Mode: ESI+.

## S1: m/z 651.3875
1) (153.128 | 100) C10H17O+
2) (171.135 | 90)
3) (189.143 | 31)
4) (135.117 | 17) C10H15+
5) (293.122 | 16) C12H21O8+
6) (111.048 | 15)
7) (171.055 | 15)
8) (239.088 | 15) C19H11+
9) (257.101 | 14) C12H17O6+
10) (157.049 | 10) C7H9O4+
11) (88.073 | 9)
12) (172.138 | 9)
13) (133.063 | 9) C9H9O+
14) (149.061 | 9) C9H9O2+
15) (85.022 | 8)
16) (215.886 | 8)
17) (222.073 | 8)
18) (275.111 | 8) C12H19O7+
19) (97.059 | 8)
20) (154.140 | 8)
21) (130.059 | 7)
22) (177.000 | 7)
Annotation: [M+H]+ of C32H58O13; a weak lead is Rha-Rha-C10-C10, CCCCCCCC(CC(=O)O)OC(=O)CC(CCCCCCC)OC1OC(C)C(O)C(O)C1OC1OC(C)C(O)C(O)C1O or something close to it. Confidence 0.57. Elutes at 5.3 min.
Candidates for C32H58O13 [M+H]+, with the chance of each: Rha-Rha-C10-C10, CCCCCCCC(CC(=O)O)OC(=O)CC(CCCCCCC)OC1OC(C)C(O)C(O)C1OC1OC(C)C(O)C(O)C1O (57%); CCCCCCCC(CC(=O)O)OC(=O)CC(CCCCCCC)OC1OC(C)C(O)C(OC2OC(C)C(O)C(O)C2O)C1O (12%); none of these (31%)

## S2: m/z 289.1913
1) (175.061 | 100)
2) (188.071 | 27) C11H10NO2+
3) (287.183 | 19)
4) (176.066 | 17)
5) (186.060 | 17)
6) (147.065 | 16)
7) (159.066 | 14)
8) (146.059 | 9) C9H8NO+
9) (189.077 | 8)
10) (199.086 | 8)
11) (172.075 | 7) C11H10NO+
12) (187.068 | 6)
13) (133.056 | 6)
14) (286.183 | 6)
15) (201.070 | 5)
16) (214.128 | 5)
17) (174.061 | 4)
18) (270.206 | 4)
19) (203.091 | 4)
20) (183.072 | 4)
21) (148.066 | 4)
22) (220.083 | 4)
Annotation: Ion formula probably C17H25N2O2+. Confidence 0.58. Elutes at 6.6 min.

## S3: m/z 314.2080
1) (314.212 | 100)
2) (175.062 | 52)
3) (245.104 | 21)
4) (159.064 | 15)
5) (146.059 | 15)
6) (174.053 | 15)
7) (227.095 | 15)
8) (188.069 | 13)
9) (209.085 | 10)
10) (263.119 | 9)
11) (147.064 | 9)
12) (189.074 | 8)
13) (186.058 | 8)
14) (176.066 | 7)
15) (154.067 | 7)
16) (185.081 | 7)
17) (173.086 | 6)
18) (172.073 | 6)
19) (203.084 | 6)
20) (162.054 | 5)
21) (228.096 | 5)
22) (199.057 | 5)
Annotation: Probably not a sample metabolite as such: magnesium adduct ion, MgC16H33NOCl+. Confidence 0.64. Elutes at 5.1 min.

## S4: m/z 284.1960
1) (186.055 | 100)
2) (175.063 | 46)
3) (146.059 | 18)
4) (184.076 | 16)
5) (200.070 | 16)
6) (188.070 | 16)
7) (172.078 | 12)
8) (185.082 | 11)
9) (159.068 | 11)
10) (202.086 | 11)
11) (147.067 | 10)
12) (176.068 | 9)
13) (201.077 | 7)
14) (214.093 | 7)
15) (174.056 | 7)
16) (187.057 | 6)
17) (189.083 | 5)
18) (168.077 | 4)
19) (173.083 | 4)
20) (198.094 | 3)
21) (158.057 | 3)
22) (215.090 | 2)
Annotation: Probably not a sample metabolite as such: calcium adduct ion, CaC13H30N3O+. Confidence 0.91. Elutes at 4.7 min.

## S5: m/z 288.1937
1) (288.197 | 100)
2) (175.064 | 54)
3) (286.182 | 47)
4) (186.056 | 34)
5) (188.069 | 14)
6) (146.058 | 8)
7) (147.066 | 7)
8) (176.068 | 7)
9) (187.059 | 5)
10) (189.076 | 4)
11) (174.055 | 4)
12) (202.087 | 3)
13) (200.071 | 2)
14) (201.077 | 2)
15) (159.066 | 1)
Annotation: Composition C18H26NO2+; not identified further. Elutes at 4.8 min.

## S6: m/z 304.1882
1) (302.205 | 100)
2) (175.061 | 79)
3) (202.085 | 21) C12H12NO2+
4) (216.101 | 17) C13H14NO2+ (C5H12O lost)
5) (159.071 | 16)
6) (144.045 | 16) C9H6NO+
7) (160.074 | 15) C10H10NO+
8) (147.070 | 13)
9) (158.056 | 13)
10) (174.061 | 12)
11) (186.082 | 11)
12) (172.076 | 10) C11H10NO+
13) (92.046 | 10)
14) (162.051 | 9)
15) (176.065 | 9)
16) (178.052 | 8)
17) (270.171 | 8)
18) (200.072 | 8)
19) (203.071 | 8) C12H11O3+
20) (272.169 | 8)
21) (263.035 | 7)
22) (185.075 | 7)
Annotation: Ion formula probably C18H26NO3+. Confidence 0.61. Elutes at 4.6 min.

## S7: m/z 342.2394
1) (342.243 | 100) precursor
2) (159.067 | 25)
3) (172.074 | 22) C11H10NO+
4) (324.229 | 10) C22H30NO+ (H2O lost)
5) (162.055 | 7) C9H8NO2+
6) (244.135 | 7) C15H18NO2+ (C7H14 lost)
7) (158.057 | 6)
8) (160.072 | 5)
9) (186.090 | 5) C12H12NO+
10) (200.102 | 4)
11) (188.074 | 4)
12) (175.056 | 4)
13) (199.096 | 4)
14) (198.089 | 4) C13H12NO+
15) (184.062 | 3)
16) (325.245 | 2)
17) (254.153 | 2) C17H20NO+ (C5H12O lost)
18) (174.058 | 2)
19) (214.128 | 2)
20) (217.095 | 2)
21) (242.141 | 2)
22) (183.069 | 2)
Annotation: Ion formula probably C22H32NO2+. Confidence 0.81. Elutes at 5.2 min.

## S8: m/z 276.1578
1) (175.062 | 100)
2) (274.178 | 47)
3) (147.068 | 27)
4) (188.073 | 18)
5) (176.068 | 13)
6) (276.157 | 13) precursor
7) (220.187 | 8)
8) (189.071 | 7)
9) (204.055 | 7)
10) (259.163 | 7)
11) (202.084 | 6) C12H12NO2+ (C4H10O lost)
12) (212.026 | 6)
13) (216.100 | 6) C13H14NO2+ (C3H8O lost)
14) (179.963 | 6)
15) (230.104 | 6)
16) (273.212 | 6)
17) (249.144 | 5)
18) (254.068 | 5)
19) (258.138 | 5)
Annotation: Ion formula probably C16H22NO3+. A better scan would help confirm this. Confidence 0.60. Elutes at 7.3 min.

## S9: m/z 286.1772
1) (286.179 | 100) precursor
2) (186.054 | 63) C11H8NO2+
3) (175.060 | 56)
4) (146.058 | 21) C9H8NO+
5) (188.069 | 20) C11H10NO2+ (C7H14 lost)
6) (159.065 | 14)
7) (147.066 | 14)
8) (200.070 | 9) C12H10NO2+ (C6H14 lost)
9) (176.062 | 8)
10) (187.054 | 8)
11) (184.073 | 8)
12) (201.078 | 8)
13) (174.053 | 6)
14) (270.183 | 6)
15) (189.077 | 5)
16) (104.051 | 4) C7H6N+
17) (69.067 | 4)
18) (162.047 | 4)
19) (228.105 | 4)
20) (133.894 | 4)
21) (188.850 | 3)
22) (182.192 | 3)
Annotation: Ion formula probably C18H24NO2+. Confidence 0.57. Elutes at 8.0 min.
Candidates for C18H23NO2 [M+H]+, with the chance of each: 1-hydroxy-2-(non-1-en-1-yl)quinolin-4-one, CCCCCCCC=Cc1cc(=O)c2ccccc2n1O (38%); none of these (62%)

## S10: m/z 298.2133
1) (298.216 | 100) precursor
2) (172.075 | 70) C11H10NO+
3) (159.067 | 69)
4) (173.080 | 21)
5) (184.082 | 18)
6) (158.060 | 15) C10H8NO+
7) (198.092 | 14) C13H12NO+
8) (160.069 | 13)
9) (296.203 | 12)
10) (186.092 | 9) C12H12NO+
11) (210.090 | 8)
12) (146.057 | 7)
13) (183.072 | 6)
14) (196.080 | 6)
15) (213.117 | 6)
16) (175.061 | 6)
17) (199.092 | 5)
18) (145.052 | 5)
19) (130.059 | 5)
20) (161.074 | 5)
21) (162.056 | 5)
22) (212.105 | 5) C14H14NO+ (C6H14 lost)
Annotation: C20H28NO+; most likely C20H27NO as [M+H]+. No structure assigned. Class: Quinolines and derivatives. Confidence 0.93. Elutes at 4.3 min.
Candidates for C20H27NO [M+H]+, with the chance of each: 2-undec-3-enyl-1H-quinolin-4-one, CCCCCCCC=CCCc1cc(=O)c2ccccc2[nH]1 (30%); 3-ethyl-2-non-1-enyl-1H-quinolin-4-one, CCCCCCCC=Cc1[nH]c2ccccc2c(=O)c1CC (7%); 4-heptyl-2,3,4,10-tetrahydro-1H-acridin-9-one, CCCCCCCC1CCCc2c1[nH]c1ccccc1c2=O (4%); none of these (59%)

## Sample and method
Source: Pseudomonas aeruginosa
Acquired on: microTOF LC
Extract: ethyl acetate/methanol
Strain: PA14
Genotype: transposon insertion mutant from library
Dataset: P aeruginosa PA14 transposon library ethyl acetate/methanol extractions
